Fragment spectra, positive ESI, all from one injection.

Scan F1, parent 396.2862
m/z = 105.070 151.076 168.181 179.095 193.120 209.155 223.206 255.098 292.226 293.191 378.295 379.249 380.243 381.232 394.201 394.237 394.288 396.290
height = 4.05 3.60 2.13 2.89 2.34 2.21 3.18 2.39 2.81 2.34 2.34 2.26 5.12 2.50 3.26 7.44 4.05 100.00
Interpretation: Fragments with one fitting formula: 105.070 C8H9+. Formula: undetermined. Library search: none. Retention 4.9 min.

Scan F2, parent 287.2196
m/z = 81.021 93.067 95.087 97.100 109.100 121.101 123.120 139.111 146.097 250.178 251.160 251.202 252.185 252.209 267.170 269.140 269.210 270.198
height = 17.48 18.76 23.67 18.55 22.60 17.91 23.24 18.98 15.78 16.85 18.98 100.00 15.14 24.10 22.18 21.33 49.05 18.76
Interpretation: Best ion formula, uncertain: C16H31O4+. Retention 5.0 min.

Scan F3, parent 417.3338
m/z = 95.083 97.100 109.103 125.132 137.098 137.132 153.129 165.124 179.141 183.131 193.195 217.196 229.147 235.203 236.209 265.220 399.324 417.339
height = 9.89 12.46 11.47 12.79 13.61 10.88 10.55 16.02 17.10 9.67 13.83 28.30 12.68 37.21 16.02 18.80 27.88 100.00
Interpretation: Best ion formula, uncertain: C27H45O3+. Retention 5.3 min.

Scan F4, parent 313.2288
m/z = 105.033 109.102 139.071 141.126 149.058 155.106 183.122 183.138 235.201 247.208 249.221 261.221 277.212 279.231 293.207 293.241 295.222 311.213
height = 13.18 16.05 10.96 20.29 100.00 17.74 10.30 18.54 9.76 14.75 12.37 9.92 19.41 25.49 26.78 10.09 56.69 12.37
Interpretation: Losses from the precursor: H2O to 295.222. Fragments with one fitting formula: 109.102 C8H13+. Formula: undetermined. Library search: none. Retention 5.9 min.

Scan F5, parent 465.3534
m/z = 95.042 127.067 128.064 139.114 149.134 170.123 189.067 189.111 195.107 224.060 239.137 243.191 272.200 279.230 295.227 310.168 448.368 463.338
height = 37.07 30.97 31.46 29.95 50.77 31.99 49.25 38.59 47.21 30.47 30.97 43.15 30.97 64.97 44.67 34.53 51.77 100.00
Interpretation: Fragments with one fitting formula: 149.134 C11H17+. Formula: undetermined. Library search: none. Retention 8.0 min.

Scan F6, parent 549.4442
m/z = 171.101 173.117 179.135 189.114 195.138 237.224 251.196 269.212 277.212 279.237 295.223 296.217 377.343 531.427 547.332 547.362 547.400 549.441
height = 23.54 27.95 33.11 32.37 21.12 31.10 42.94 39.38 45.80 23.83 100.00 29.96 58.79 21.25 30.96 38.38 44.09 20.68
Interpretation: Formula: undetermined. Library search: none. Retention 8.1 min.

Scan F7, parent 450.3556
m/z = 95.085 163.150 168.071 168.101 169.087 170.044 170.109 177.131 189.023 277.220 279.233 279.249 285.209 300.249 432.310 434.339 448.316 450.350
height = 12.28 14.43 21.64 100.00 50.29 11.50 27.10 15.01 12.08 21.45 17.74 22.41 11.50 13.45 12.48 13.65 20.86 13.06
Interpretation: Best ion formula, uncertain: C27H48NO4+. (p = 0.57). Retention 8.1 min.
Peaks:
- 285.209 = C16H29O4+
- 279.233 = C18H31O2+
- 170.044 = C7H8NO4+
- 169.087 = C9H13O3+
- 168.101 = C9H14NO2+
- 95.085 = C7H11+

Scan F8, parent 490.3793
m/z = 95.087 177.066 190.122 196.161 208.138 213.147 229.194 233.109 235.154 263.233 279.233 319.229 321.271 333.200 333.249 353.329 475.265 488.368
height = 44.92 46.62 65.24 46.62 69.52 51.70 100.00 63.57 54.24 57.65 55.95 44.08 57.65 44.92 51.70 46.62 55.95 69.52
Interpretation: Fragments with one fitting formula: 95.087 C7H11+. Formula: undetermined. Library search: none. Retention 8.4 min.

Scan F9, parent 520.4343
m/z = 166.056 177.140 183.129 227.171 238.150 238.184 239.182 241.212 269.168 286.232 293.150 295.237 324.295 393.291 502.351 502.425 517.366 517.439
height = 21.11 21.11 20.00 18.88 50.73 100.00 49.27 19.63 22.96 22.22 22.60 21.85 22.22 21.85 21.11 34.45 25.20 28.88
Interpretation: Best ion formula, uncertain: C30H59NNaO4+. This ion alone may not settle the call. Retention 9.0 min.

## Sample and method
Organism: Homo sapiens
MS platform: maXis
Study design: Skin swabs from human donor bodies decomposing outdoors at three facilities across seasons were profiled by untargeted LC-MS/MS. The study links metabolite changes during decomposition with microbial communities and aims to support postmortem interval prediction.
Sample metadata: material: skin swab; treatment: decomposition of donor body outdoors; clinical group: deceased; extract: 80% methanol; method: reverse phase C18, positive ESI, maXis II
Dataset: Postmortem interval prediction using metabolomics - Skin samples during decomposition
